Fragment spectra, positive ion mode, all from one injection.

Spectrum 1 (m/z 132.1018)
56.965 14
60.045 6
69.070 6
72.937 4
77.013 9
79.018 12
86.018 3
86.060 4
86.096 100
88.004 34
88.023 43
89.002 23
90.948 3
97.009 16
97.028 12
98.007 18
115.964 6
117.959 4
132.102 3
Precursor loses CH2O2 to 86.096. C6H14NO2+; most likely C6H13NO2 as [M+H]+. No structure assigned. Much of the strong signal is not assigned to this ion. RT 26 s.

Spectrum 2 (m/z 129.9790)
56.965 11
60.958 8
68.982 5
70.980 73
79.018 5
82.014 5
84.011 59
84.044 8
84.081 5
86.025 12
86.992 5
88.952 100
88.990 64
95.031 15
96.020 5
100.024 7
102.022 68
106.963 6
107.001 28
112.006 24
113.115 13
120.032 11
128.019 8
Unassigned. RT 48 s.

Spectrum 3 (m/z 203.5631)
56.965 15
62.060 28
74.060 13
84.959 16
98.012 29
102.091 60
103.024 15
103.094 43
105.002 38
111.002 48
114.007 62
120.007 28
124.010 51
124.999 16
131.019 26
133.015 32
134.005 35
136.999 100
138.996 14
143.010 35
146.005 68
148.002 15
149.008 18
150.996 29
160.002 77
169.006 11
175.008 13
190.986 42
No annotation. RT 57 s.

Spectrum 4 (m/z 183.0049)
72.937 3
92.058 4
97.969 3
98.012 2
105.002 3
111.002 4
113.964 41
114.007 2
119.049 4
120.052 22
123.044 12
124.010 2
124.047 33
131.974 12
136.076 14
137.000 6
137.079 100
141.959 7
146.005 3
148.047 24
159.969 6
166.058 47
Unassigned. RT 79 s.

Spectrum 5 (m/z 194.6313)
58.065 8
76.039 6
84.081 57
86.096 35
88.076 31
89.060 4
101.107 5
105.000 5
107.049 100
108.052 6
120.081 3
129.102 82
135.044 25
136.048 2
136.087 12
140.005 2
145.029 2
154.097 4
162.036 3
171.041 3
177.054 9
No annotation. RT 94 s.

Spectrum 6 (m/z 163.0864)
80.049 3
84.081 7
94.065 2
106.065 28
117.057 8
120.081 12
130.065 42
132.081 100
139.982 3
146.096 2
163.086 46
Precursor loses HNCO to 120.081. The ion is C9H11N2O+. RT 112 s.

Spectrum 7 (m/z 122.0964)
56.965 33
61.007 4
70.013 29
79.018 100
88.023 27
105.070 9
Ion formula probably C8H12N+. This spectrum alone may not be enough to confirm it. Much of the strong signal is not assigned to this ion. RT 127 s.

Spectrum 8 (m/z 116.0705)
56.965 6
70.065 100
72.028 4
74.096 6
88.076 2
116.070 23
Precursor loses CH2O2 to 70.065. Tentatively Proline, O=C(O)C1CCCN1 (C5H9NO2, [M+H]+). RT 136 s.
Structure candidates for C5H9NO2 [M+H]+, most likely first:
  Proline, O=C(O)C1CCCN1 0.60
  other 0.40

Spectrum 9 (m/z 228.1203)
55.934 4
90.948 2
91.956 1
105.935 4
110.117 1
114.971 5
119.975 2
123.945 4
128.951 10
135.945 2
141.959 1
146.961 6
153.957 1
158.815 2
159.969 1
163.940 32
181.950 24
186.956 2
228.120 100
The ion is C9H19NNaO4+. This ion alone may not settle the call. RT 155 s.

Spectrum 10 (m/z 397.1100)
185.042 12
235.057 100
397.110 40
Precursor loses C6H10O5 to 235.057. C16H22NaO10+; most likely C16H22O10 as [M+Na]+. No structure assigned. RT 167 s.
Structure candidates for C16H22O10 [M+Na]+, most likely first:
  Geniposidic acid, O=C(O)C1=COC(OC2OC(CO)C(O)C(O)C2O)C2C(CO)=CCC12 0.34
  CCCC(=O)Oc1cc(O)c(OC2OC(CO)C(O)C(O)C2O)c(O)c1 0.04
  other 0.62

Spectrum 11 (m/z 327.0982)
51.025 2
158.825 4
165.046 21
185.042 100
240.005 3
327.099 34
Tentatively 1-[(2-naphthalen-2-yl-1,3-dithian-2-yl)methyl]imidazole, c1ccc2cc(C3(Cn4ccnc4)SCCCS3)ccc2c1 (C18H18N2S2, [M+H]+). RT 177 s.
Structure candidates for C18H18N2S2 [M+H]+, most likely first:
  1-[(2-naphthalen-2-yl-1,3-dithian-2-yl)methyl]imidazole, c1ccc2cc(C3(Cn4ccnc4)SCCCS3)ccc2c1 0.55
  other 0.45

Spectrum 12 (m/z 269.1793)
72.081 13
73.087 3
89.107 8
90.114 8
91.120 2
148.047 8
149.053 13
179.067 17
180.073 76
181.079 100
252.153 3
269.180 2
Low-mass fragments fit 89.107 C4H13N2+, 72.081 C4H10N+. RT 191 s.

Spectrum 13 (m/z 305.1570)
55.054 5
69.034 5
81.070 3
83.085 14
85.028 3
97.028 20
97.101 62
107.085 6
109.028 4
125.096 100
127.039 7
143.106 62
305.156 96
C12H26NaO7+; most likely C12H26O7 as [M+Na]+. No structure assigned. This ion alone may not settle the call. RT 207 s.

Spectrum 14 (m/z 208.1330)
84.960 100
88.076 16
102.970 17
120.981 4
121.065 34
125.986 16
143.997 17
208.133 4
Assigned ions: 121.065 C8H9O+, 88.076 C4H10NO+. The ion is C12H18NO2+. Much of the strong signal is not assigned to this ion. RT 210 s.

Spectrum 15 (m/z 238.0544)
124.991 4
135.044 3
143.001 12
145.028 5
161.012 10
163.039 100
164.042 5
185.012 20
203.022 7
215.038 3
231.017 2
Reads as calcium adduct ion (CaC7H18O4S+). RT 216 s.

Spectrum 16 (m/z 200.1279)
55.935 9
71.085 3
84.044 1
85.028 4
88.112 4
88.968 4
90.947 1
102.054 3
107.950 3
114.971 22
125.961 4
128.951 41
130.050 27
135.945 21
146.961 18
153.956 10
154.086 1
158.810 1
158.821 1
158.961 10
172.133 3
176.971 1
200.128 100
Ion formula probably C10H18NO3+. RT 225 s.

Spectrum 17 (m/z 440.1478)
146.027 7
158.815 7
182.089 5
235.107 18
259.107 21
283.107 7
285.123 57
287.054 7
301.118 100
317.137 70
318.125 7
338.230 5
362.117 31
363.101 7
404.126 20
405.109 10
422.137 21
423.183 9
Precursor loses H2O to 422.137, 2 H2O to 404.126. C19H26N3O7S+; most likely C19H25N3O7S as [M+H]+. No structure assigned. RT 237 s.

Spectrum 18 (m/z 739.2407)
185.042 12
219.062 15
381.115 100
Fragment formulas: 381.115 C16H22NaO9+, 219.062 C10H12NaO4+, 185.042 C6H10NaO5+. The ion is C32H44NaO18+. RT 241 s.

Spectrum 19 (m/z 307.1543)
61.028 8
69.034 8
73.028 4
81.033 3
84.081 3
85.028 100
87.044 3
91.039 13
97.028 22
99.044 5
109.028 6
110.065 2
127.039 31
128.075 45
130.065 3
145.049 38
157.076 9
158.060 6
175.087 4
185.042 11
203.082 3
Ion formula probably C9H29N2O5P2+. This ion alone may not settle the call. RT 243 s.

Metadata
Sample origin: Nicotiana benthamiana
Mass spectrometer: Q Exactive
Treatment: fed cinnamic acid-d6
Genotype: transient expression of PmSPS1, KOMT1 and CYP719A26
Data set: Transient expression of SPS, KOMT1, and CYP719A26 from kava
Tags: PmCYP719A26, kava
Repository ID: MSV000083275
